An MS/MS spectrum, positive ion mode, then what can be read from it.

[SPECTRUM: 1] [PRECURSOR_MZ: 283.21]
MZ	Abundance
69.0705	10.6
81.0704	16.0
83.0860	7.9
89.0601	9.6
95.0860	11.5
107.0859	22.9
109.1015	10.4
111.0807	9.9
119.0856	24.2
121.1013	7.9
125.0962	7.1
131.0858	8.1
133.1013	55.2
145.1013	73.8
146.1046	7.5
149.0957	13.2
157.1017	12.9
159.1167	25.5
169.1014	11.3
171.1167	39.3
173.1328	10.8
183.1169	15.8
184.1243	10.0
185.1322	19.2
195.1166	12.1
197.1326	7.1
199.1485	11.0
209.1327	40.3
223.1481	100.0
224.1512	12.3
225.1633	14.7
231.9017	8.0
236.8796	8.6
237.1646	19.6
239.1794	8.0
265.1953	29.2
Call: Low-mass fragments fit 125.0962 C8H13O+, 111.0807 C7H11O+, 109.1015 C8H13+, 107.0859 C8H11+, 95.0860 C7H11+, 83.0860 C6H11+, 81.0704 C6H9+, 69.0705 C5H9+. No confident formula. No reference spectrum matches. RT 303 s.

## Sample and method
Sample origin: Euphorbiaceae
MS platform: Q-Exactive Plus
Preparation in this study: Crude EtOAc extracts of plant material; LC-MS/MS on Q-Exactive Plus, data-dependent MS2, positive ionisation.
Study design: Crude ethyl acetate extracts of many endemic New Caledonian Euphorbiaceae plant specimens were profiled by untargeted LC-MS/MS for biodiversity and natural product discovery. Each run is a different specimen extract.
Method: Q-Exactive Plus, ddMS2, positive mode
Extract: ethyl acetate
Setting: New Caledonia
Material: plant crude extract
Dataset: New Caledonian Euphorbiaceae part2
MassIVE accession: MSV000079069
